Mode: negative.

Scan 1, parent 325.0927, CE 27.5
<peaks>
	59.0138 → 12 (C2H3O2-)
	87.0087 → 5 (C3H3O3-)
	117.0347 → 21 (C8H5O-)
	119.0501 → 4 (C8H7O-)
	134.0374 → 15 (C8H6O2-•)
	145.0295 → 100 (C9H5O2- (loss of C6H12O6))
	146.0331 → 4
	149.0091 → 5 (C4H5O6- (loss of C11H12O2))
	163.0402 → 8 (C9H7O3- (loss of C6H10O5))
	193.0506 → 19 (C10H9O4- (loss of C5H8O4))
	325.0931 → 5 (C15H17O8- precursor)
</peaks>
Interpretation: Tentatively O=C(C=Cc1ccc(O)cc1)OC1C(O)OC(CO)C(O)C1O or a related isomer (C15H18O8, [M-H]-).
Ranked candidates for C15H18O8 [M-H]-: O=C(C=Cc1ccc(O)cc1)OC1C(O)OC(CO)C(O)C1O (0.21); O=C(C=Cc1ccc(O)cc1)OC1C(CO)OC(O)C(O)C1O (0.03); not listed (0.76)

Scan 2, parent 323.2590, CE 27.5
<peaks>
	59.0137 → 1 (C2H3O2-)
	113.0973 → 2 (C7H13O-)
	137.0972 → 1 (C9H13O- (loss of C11H22O2))
	199.1341 → 1 (C11H19O3- (loss of C9H16))
	207.1763 → 2 (C14H23O- (loss of C6H12O2))
	223.1481 → 1
	223.1703 → 17 (C14H23O2- (loss of C6H12O))
	224.1740 → 1
	305.2485 → 19 (C20H33O2- (loss of H2O))
	306.2526 → 2
	323.2589 → 100 (C20H35O3- precursor)
</peaks>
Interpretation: Likely the lipid FA 20:2;O (C20H36O3, [M-H]-).

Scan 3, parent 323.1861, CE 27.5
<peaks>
	57.0344 → 8 (C3H5O-)
	59.0138 → 9 (C2H3O2-)
	69.0345 → 5 (C4H5O-)
	71.0503 → 15 (C4H7O-)
	80.0269 → 5
	81.0346 → 7 (C5H5O-)
	83.0141 → 15 (C4H3O2-)
	83.0502 → 12 (C5H7O-)
	84.0217 → 6
	95.0503 → 46 (C6H7O-)
	97.0659 → 19 (C6H9O-)
	99.0452 → 5 (C5H7O2-)
	109.0658 → 10 (C7H9O-)
	113.0608 → 14 (C6H9O2-)
	123.0452 → 9 (C7H7O2-)
	123.0817 → 10 (C8H11O-)
	125.0972 → 29 (C8H13O- (loss of C10H14O4))
	130.0874 → 15
	131.0909 → 7
	135.0816 → 25 (C9H11O- (loss of C9H16O4))
	153.0923 → 8 (C9H13O2- (loss of C9H14O3))
	163.1129 → 13 (C11H15O- (loss of C7H12O4))
	165.1283 → 5 (C11H17O- (loss of C7H10O4))
	185.1184 → 23 (C10H17O3- (loss of C8H10O2))
	191.1075 → 8 (C12H15O2- (loss of C6H12O3))
	203.1440 → 10 (C14H19O- (loss of C4H8O4))
	209.1183 → 100 (C12H17O3- (loss of C6H10O2))
	210.1212 → 6
	223.1339 → 5 (C13H19O3- (loss of C5H8O2))
	237.1494 → 7 (C14H21O3- (loss of C4H6O2))
	243.1743 → 6
	247.1347 → 15 (C15H19O3- (loss of C3H8O2))
	265.1445 → 35 (C15H21O4- (loss of C3H6O))
	287.1651 → 10 (C18H23O3- (loss of 2 H2O))
	305.1755 → 28
	323.1854 → 73 (C18H27O5- precursor)
</peaks>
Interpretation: Tentatively the lipid FA 18:4;O3 (C18H28O5, [M-H]-).

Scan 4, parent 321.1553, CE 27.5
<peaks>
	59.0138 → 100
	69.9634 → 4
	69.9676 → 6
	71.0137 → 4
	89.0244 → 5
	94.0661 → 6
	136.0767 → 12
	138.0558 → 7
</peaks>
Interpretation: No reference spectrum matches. Tentative formulas, best first: C14H25O8-, score 0.80. The first would be C12H22O6 as [M+CH3COO]-. Assuming C14H25O8-: main product ions: 89.0244 C3H5O3-, 71.0137 C3H3O2-, 59.0138 C2H3O2-.

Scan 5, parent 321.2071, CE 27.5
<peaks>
	59.0138 → 100 (C2H3O2-)
	321.2065 → 54 (C19H29O4- precursor)
</peaks>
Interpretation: Likely formula C19H30O4 ([M-H]-, ion C19H29O4-).

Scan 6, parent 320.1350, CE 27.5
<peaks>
	140.0717 → 100 (C7H10NO2- (loss of C6H12O6))
	153.0432 → 7
	154.0870 → 8 (C8H12NO2- (loss of C5H10O6))
	182.0821 → 31 (C9H12NO3- (loss of C4H10O5))
	200.0930 → 8 (C9H14NO4- (loss of C4H8O4))
	302.1241 → 6
</peaks>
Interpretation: Best ion formula, uncertain: C13H22NO8-.

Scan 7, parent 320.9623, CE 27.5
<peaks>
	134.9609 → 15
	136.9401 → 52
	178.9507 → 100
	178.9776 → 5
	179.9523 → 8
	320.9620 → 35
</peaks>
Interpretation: Likely inorganic or metal-containing ion.

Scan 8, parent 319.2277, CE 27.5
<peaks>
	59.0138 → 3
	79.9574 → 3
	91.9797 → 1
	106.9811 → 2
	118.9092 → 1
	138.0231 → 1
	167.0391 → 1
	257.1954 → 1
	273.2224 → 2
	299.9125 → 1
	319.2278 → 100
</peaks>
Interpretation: Ion formula C20H31O3-; adduct and structure open.

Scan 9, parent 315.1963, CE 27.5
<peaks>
	59.0137 → 2 (C2H3O2-)
	62.9590 → 1
	79.0553 → 5 (C6H7-)
	83.0503 → 2 (C5H7O-)
	119.0865 → 12 (C9H11- (loss of C11H16O3))
	121.0660 → 2 (C8H9O- (loss of C12H18O2))
	131.0867 → 5 (C10H11- (loss of C10H16O3))
	137.0975 → 3 (C9H13O- (loss of C11H14O2))
	237.1649 → 2 (C18H21- (loss of C2H6O3))
	253.1971 → 8 (C19H25- (loss of CH2O3))
	271.0249 → 3
	271.2064 → 17
	272.2101 → 2
	300.0279 → 10
	301.0717 → 2
	315.1964 → 100 (C20H27O3- precursor)
</peaks>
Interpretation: Ion formula C20H27O3-; adduct and structure open. Likely class: Prenol lipids.

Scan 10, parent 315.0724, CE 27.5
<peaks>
	65.0397 → 7 (C5H5-)
	109.0296 → 100 (C6H5O2-)
	135.0091 → 4
	153.0194 → 65 (C7H5O4- (loss of C6H10O5))
	315.0722 → 22 (C13H15O9- precursor)
</peaks>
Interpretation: Tentatively 2,3-dihydroxybenzoic acid 3-O-glucoside, O=C(O)c1cccc(OC2OC(CO)C(O)C(O)C2O)c1O or a related isomer (C13H16O9, [M-H]-). Likely class: Organooxygen compounds.
Ranked candidates for C13H16O9 [M-H]-: 2,3-dihydroxybenzoic acid 3-O-glucoside, O=C(O)c1cccc(OC2OC(CO)C(O)C(O)C2O)c1O (0.18); Protocatechuic acid 3-glucoside, O=C(O)c1ccc(O)c(OC2OC(CO)C(O)C(O)C2O)c1 (0.09); Protocatechuic acid 4-O-beta-glucoside, O=C(O)c1ccc(OC2OC(CO)C(O)C(O)C2O)c(O)c1 (0.06); not listed (0.67)

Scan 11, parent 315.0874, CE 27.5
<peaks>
	109.0296 → 5 (C6H5O2-)
	123.0091 → 5
	134.0375 → 9
	135.0451 → 11 (C8H7O2- (loss of C9H8O4))
	137.0245 → 19 (C7H5O3- (loss of C10H10O3))
	147.0088 → 18
	148.0167 → 12
	177.0192 → 4 (C9H5O4- (loss of C8H10O2))
	185.0606 → 7 (C12H9O2- (loss of C5H6O4))
	201.0553 → 7 (C12H9O3- (loss of C5H6O3))
	213.0552 → 10
	229.0504 → 13 (C13H9O4- (loss of C4H6O2))
	239.0349 → 6
	240.0431 → 5
	241.0505 → 16 (C14H9O4- (loss of C3H6O2))
	256.0374 → 6
	257.0454 → 20 (C14H9O5- (loss of C3H6O))
	267.0296 → 4
	270.0178 → 5
	271.0610 → 11 (C15H11O5- (loss of C2H4O))
	284.0326 → 5
	285.0406 → 41 (C15H9O6- (loss of C2H6))
	299.0551 → 8
	300.0286 → 7
	300.0635 → 100
	301.0664 → 8
	315.0874 → 79 (C17H15O6- precursor)
</peaks>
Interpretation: Ion formula C17H15O6-; adduct and structure open. Likely class: Isoflavonoids.

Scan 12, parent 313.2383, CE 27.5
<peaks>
	185.0067 → 16
	251.2380 → 60 (C17H31O- (loss of CH2O3))
	252.2412 → 7
	295.2281 → 23 (C18H31O3- (loss of H2O))
	296.2327 → 3
	313.2386 → 100 (C18H33O4- precursor)
</peaks>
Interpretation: Tentatively the lipid FA 18:1;O2 (C18H34O4, [M-H]-).

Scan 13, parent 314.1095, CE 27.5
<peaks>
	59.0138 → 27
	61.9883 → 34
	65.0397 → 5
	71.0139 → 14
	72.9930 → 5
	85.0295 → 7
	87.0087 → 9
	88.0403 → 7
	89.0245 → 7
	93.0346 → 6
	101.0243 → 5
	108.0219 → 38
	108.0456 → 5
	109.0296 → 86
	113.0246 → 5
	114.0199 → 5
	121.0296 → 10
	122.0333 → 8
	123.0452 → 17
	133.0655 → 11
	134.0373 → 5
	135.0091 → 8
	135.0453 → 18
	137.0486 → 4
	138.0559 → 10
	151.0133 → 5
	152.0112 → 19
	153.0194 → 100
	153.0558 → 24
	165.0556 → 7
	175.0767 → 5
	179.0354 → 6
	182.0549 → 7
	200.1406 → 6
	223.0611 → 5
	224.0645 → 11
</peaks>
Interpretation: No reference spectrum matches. No confident formula. Low-mass fragments fit 114.0199 C4H4NO3-, 113.0246 C5H5O3-, 109.0296 C6H5O2-, 101.0243 C4H5O3-, 93.0346 C6H5O-, 89.0245 C3H5O3-, 88.0403 C3H6NO2-, 87.0087 C3H3O3-, 85.0295 C4H5O2-, 71.0139 C3H3O2-, 65.0397 C5H5-, 59.0138 C2H3O2-.

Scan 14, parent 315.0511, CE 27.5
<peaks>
	243.0297 → 12 (C13H7O5- (loss of C3H4O2))
	255.0298 → 28
	271.0247 → 62
	272.0289 → 7
	300.0273 → 100
	301.0308 → 9
	315.0510 → 49 (C16H11O7- precursor)
</peaks>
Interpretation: Ion formula C16H11O7-; adduct and structure open.

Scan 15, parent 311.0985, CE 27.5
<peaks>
	58.0058 → 5
	59.0138 → 94 (C2H3O2-)
	71.0138 → 36 (C3H3O2-)
	72.9933 → 12 (C2HO3-)
	73.0297 → 11 (C3H5O2-)
	75.0087 → 8 (C2H3O3-)
	85.0296 → 4 (C4H5O2-)
	87.0087 → 40 (C3H3O3-)
	89.0244 → 53 (C3H5O3-)
	99.0088 → 27 (C4H3O3-)
	101.0244 → 30 (C4H5O3-)
	103.0038 → 7 (C3H3O4-)
	105.0194 → 12 (C3H5O4-)
	109.0295 → 5 (C6H5O2-)
	113.0245 → 8 (C5H5O3- (loss of C6H14O7))
	119.0503 → 37 (C8H7O- (loss of C3H12O9))
	131.0353 → 13 (C5H7O4- (loss of C6H12O6))
	134.0374 → 44 (C8H6O2-•)
	135.0452 → 99 (C8H7O2- (loss of C3H12O8))
	136.0167 → 31 (C7H4O3-•)
	136.0483 → 7
	137.0241 → 7 (C7H5O3- (loss of C4H14O7))
	147.0301 → 5 (C5H7O5- (loss of C6H12O5))
	149.0092 → 100 (C4H5O6- (loss of C7H14O4))
	149.0457 → 23 (C5H9O5- (loss of C6H10O5))
	149.0577 → 4
	163.0400 → 39 (C9H7O3- (loss of C2H12O7))
	165.0405 → 56 (C5H9O6- (loss of C6H10O4))
	179.0349 → 79 (C9H7O4- (loss of C2H12O6))
	180.0377 → 5
	191.0558 → 10 (C7H11O6- (loss of C4H8O4))
	231.1021 → 14
	233.0817 → 10
	293.1016 → 6
</peaks>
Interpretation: Likely formula C11H20O10 ([M-H]-, ion C11H19O10-).
Ranked candidates for C11H20O10 [M-H]-: Galactose-beta-1,4-xylose, OCC1OC(OC2COC(O)C(O)C2O)C(O)C(O)C1O (0.10); Vicianose, OC1COC(OCC2OC(O)C(O)C(O)C2O)C(O)C1O (0.09); beta-Xylf-(1->6)-Glcp, OCC1OC(OCC2OC(O)C(O)C(O)C2O)C(O)C1O (0.07); beta-Gal-(1->3)-Ara, OCC1OC(OC2C(O)COC(O)C2O)C(O)C(O)C1O (0.05); Glcp-(1<->1)-Xylp, OCC1OC(OC2OCC(O)C(O)C2O)C(O)C(O)C1O (0.04); not listed (0.65)

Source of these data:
Source given for the study: Pterocarpus macrocarpus
Acquired on: Q Exactive
Title: Reference metabolome of Pterocarpus macrocarpus, several tissues, redundant spectra removed
